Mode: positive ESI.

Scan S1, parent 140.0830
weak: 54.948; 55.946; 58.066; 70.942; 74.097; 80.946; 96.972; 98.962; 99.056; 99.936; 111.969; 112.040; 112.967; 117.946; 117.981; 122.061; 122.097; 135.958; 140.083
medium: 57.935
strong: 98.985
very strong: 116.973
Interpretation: Composition C6H10N3O+; not identified further. This scan alone may not settle the call. Much of the strong signal is not assigned to this ion. Retention time: 63 s.

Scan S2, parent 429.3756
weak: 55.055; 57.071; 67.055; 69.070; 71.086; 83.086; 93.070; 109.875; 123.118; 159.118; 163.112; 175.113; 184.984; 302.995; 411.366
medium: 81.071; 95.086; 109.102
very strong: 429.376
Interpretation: C29H49O2+; most likely C29H48O2 as [M+H]+. No structure assigned. This scan alone may not settle the call. Retention time: 63 s.
Chance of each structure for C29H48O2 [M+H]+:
  0.23 CCC(CCC(C)C1CCC2C3C(=O)C=C4CC(O)CCC4(C)C3CCC12C)C(C)C
  0.10 Stigmastane-3,6-dione, CCC(CCC(C)C1CCC2C3CC(=O)C4CC(=O)CCC4(C)C3CCC12C)C(C)C
  0.07 CCC(CCC(C)C1CCC2C3C(C=O)=C4CC(O)CCC4(C)C3CCC12C)C(C)C
  0.04 CCC(CCC(C)C1CCC2C3C(=O)C(=O)C4CCCCC4(C)C3CCC12C)C(C)C
  0.56 none of these
Peak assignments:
  55.055 C4H7+
  57.071 C4H9+
  67.055 C5H7+
  69.070 C5H9+
  71.086 C5H11+
  81.071 C6H9+
  83.086 C6H11+
  93.070 C7H9+
  95.086 C7H11+
  109.102 C8H13+
  123.118 C9H15+
  159.118 C12H15+
  163.112 C11H15O+
  429.376 C29H49O2+ (precursor)

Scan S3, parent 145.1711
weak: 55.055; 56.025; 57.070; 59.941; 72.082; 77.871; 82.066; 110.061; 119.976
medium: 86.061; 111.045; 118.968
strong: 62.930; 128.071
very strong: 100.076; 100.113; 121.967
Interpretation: Tentative composition C8H21N2+. This scan alone may not settle the call. Much of the strong signal is not assigned to this ion. Retention time: 63 s.

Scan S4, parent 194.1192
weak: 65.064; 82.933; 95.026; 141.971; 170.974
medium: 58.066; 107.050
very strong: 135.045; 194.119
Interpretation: Tentatively (4-carboxyphenyl)methyl-trimethylazanium, C[N+](C)(C)Cc1ccc(C(=O)O)cc1 or a related isomer (C11H16NO2, [M]+). Retention time: 65 s.
Chance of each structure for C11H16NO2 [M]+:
  0.35 (4-carboxyphenyl)methyl-trimethylazanium, C[N+](C)(C)Cc1ccc(C(=O)O)cc1
  0.06 (3-carboxyphenyl)methyl-trimethylazanium, C[N+](C)(C)Cc1cccc(C(=O)O)c1
  0.59 none of these
Peak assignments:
  58.066 C3H8N+
  107.050 C7H7O+
  135.045 C8H7O2+
  194.119 C11H16NO2+ (precursor)

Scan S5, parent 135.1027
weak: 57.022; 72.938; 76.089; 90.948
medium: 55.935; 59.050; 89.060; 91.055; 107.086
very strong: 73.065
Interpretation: Tentative composition C6H15O3+. This scan alone may not settle the call. Retention time: 69 s.
Chance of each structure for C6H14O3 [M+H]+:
  0.42 2-(2-Ethoxyethoxy)ethanol, CCOCCOCCO
  0.58 none of these
Peak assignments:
  59.050 C3H7O+
  73.065 C4H9O+
  89.060 C4H9O2+

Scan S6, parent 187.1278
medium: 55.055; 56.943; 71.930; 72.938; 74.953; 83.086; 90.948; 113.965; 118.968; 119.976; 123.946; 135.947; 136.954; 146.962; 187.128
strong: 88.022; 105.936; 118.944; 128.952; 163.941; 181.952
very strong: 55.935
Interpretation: Likely inorganic or metal-containing ion. Retention time: 71 s.

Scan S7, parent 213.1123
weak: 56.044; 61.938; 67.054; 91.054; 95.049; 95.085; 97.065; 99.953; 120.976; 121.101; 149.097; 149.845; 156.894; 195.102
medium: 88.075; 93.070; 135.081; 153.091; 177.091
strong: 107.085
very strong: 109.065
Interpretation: C11H17O4+; most likely C11H16O4 as [M+H]+. No structure assigned. Retention time: 251 s.
Peak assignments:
  67.054 C5H7+
  91.054 C7H7+
  93.070 C7H9+
  95.049 C6H7O+
  95.085 C7H11+
  97.065 C6H9O+
  107.085 C8H11+
  109.065 C7H9O+
  121.101 C9H13+
  135.081 C9H11O+
  149.097 C10H13O+
  153.091 C9H13O2+
  177.091 C11H13O2+
  195.102 C11H15O3+

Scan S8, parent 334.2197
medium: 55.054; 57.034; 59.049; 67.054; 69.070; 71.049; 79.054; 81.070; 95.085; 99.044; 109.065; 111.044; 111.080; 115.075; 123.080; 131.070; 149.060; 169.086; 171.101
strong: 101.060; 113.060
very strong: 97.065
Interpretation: By mass alone: 95.085 C7H11+, 81.070 C6H9+, 79.054 C6H7+, 69.070 C5H9+, 67.054 C5H7+, 59.049 C3H7O+, 57.034 C3H5O+, 55.054 C4H7+. Retention time: 330 s.

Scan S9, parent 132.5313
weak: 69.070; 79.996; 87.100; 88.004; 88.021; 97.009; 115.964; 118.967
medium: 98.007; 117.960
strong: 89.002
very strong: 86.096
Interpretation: Unknown. Retention time: 460 s.

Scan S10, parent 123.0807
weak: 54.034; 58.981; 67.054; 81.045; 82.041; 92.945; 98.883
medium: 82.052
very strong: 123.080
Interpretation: Tentative composition C8H11O+. Retention time: 482 s.

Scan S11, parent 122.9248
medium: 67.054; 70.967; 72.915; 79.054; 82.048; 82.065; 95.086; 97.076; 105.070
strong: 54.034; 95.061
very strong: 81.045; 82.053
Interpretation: Unassigned. Retention time: 492 s.

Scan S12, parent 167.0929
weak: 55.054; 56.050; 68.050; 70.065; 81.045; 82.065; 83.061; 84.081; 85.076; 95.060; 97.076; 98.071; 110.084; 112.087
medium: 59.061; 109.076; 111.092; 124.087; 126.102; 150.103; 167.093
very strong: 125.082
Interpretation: C7H11N4O+; most likely C7H10N4O as [M+H]+. No structure assigned. Class: Organonitrogen compounds. Retention time: 559 s.
Chance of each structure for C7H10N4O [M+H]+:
  0.09 CC(=O)Nc1nc(C)nc(C)n1 (in silico)
  0.05 CC(=O)Nc1nnc(C)c(C)n1 (in silico)
  0.04 N-(4-amino-2-methylpyrimidin-5-yl)acetamide, CC(=O)Nc1cnc(C)nc1N
  0.82 none of these
Peak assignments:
  56.050 C3H6N+
  59.061 C2H7N2+
  68.050 C4H6N+
  70.065 C4H8N+
  82.065 C5H8N+
  83.061 C4H7N2+
  84.081 C5H10N+
  85.076 C4H9N2+
  97.076 C5H9N2+
  98.071 C4H8N3+
  109.076 C6H9N2+
  111.092 C6H11N2+
  112.087 C5H10N3+
  124.087 C6H10N3+
  125.082 C5H9N4+
  167.093 C7H11N4O+ (precursor)

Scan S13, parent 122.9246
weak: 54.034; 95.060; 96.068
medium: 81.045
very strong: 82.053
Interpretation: No annotation. Retention time: 600 s.

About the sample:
Organism or sample type: Mus musculus
Mass spectrometer: Q Exactive
Study: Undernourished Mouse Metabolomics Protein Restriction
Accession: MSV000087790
